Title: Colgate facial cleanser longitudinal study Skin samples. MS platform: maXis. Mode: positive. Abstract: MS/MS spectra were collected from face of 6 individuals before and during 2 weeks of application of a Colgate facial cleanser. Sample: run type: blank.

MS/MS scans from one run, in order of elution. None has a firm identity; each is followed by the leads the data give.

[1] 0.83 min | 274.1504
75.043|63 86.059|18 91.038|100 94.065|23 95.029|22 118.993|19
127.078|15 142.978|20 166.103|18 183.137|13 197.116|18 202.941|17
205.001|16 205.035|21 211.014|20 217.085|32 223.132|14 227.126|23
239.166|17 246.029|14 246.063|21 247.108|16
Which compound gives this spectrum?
Low-mass fragments fit 94.065 C6H8N+, 86.059 C4H8NO+, 75.043 C3H7O2+.

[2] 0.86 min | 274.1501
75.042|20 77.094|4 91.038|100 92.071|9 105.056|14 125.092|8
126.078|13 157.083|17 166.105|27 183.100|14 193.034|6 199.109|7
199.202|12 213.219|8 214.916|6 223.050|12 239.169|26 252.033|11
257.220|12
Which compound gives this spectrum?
Low-mass fragments fit 92.071 C3H10NO2+.

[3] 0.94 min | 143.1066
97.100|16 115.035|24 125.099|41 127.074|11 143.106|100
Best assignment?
Mass differences fit CH2O2 to 97.100. Likely formula C8H14O2 ([M+H]+, ion C8H15O2+).

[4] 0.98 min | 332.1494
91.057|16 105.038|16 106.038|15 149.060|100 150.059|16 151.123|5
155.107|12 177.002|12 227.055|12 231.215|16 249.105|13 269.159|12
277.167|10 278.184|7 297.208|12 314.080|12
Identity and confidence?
Fragments: 155.107 C9H15O2+, 149.060 C9H9O2+. Best ion formula, uncertain: C18H22NO5+. Some main peaks are unassigned, so the spectrum may be mixed.

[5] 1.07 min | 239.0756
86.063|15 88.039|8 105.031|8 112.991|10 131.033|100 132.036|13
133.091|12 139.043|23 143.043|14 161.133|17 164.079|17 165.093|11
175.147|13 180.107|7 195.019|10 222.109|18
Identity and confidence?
Low-mass fragments fit 88.039 C3H6NO2+.

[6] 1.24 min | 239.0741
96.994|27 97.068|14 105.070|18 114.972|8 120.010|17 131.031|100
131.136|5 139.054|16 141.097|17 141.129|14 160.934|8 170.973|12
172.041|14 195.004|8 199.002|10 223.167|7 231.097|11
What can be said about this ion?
Mass differences fit H3PO4 to 141.097. Low-mass fragments fit 105.070 C8H9+.

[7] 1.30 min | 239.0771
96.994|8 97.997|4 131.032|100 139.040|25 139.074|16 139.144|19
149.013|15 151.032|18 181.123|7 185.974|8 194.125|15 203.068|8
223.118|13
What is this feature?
Candidate ion formulas, none certain: C9H11N4O4+ (36% of fragment height).

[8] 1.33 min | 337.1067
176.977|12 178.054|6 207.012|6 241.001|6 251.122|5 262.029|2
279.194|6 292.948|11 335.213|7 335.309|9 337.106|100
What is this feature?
Best ion formula, uncertain: C18H18NaO5+. This ion alone may not settle the call.

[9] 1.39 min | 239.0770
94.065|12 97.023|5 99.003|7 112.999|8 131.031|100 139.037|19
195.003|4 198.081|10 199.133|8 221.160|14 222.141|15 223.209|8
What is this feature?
Low-mass fragments fit 94.065 C6H8N+. Candidate ion formulas, none certain: C9H11N4O4+ (47% of fragment height). If right, neutral C9H10N4O4, [M+H]+.

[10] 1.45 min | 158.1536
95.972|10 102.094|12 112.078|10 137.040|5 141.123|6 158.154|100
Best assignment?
Best ion formula, uncertain: C9H20NO+.

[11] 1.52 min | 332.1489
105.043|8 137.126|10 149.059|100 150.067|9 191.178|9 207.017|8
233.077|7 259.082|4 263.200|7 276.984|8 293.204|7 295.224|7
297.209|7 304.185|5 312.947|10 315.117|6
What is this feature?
Best ion formula, uncertain: C18H22NO5+. This scan alone may not settle the call.

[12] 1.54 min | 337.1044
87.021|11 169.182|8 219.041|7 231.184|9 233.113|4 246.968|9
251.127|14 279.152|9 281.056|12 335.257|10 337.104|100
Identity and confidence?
Best ion formula, uncertain: C18H18NaO5+.

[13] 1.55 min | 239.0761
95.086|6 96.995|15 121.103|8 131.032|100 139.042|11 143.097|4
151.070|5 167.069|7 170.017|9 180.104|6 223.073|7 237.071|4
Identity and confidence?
Candidate ion formulas, none certain: C9H11N4O4+ (46% of fragment height).

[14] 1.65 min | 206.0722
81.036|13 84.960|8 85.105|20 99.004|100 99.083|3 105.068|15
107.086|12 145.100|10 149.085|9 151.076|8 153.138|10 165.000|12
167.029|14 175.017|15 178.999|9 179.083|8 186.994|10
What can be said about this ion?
Not annotated.

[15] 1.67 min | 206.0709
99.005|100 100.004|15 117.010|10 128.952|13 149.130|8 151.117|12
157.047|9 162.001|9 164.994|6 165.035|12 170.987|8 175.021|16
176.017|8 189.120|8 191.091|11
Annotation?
Best ion formula, uncertain: C6H14NaO6+. What was isolated is the M+1 isotope of that ion.

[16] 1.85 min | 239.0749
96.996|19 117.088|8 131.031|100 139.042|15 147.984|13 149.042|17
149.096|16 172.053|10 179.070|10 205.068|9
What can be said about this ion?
Best ion formula, uncertain: C10H9F2N4O+. This scan alone may not settle the call.

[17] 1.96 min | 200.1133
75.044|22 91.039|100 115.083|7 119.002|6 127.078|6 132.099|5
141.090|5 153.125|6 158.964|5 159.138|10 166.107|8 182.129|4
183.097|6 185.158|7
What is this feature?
Likely formula C6H14O6 ([M+NH4]+, ion C6H18NO6+). This scan alone may not settle the call.
Candidates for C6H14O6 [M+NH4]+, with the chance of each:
- dimethoxymethylperoxy(dimethoxy)methane, COC(OC)OOC(OC)OC, p=0.13
- 2-hydroperoxy-2-(2-hydroperoxypropan-2-ylperoxy)propane, CC(C)(OO)OOC(C)(C)OO, p=0.10
- something else, p=0.77

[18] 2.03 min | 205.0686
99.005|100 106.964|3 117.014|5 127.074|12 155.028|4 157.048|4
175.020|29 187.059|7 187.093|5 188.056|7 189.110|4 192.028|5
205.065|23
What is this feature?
Likely formula C6H14O6 ([M+Na]+, ion C6H14NaO6+). This ion alone may not settle the call.

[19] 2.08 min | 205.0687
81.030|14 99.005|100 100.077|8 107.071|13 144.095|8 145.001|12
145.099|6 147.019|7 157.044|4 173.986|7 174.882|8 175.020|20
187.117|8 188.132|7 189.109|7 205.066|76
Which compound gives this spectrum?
Likely formula C6H14O6 ([M+Na]+, ion C6H14NaO6+). This ion alone may not settle the call.

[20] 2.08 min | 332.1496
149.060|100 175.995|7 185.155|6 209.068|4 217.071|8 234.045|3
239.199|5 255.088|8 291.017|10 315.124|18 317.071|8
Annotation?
Mass differences fit NH3 to 315.124. Main product ions: 315.124 C18H19O5+, 149.060 C9H9O2+. Best ion formula, uncertain: C18H22NO5+.

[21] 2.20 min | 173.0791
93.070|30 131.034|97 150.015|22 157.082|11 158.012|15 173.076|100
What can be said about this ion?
Low-mass fragments fit 93.070 C7H9+. Candidate ion formulas, none certain: C8H13O4+ (56% of fragment height).

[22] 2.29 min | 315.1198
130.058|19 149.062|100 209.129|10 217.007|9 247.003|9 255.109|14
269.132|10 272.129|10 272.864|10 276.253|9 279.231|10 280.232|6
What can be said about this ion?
Best ion formula, uncertain: C18H19O5+. This scan alone may not settle the call. Some main peaks are unassigned, so the spectrum may be mixed.
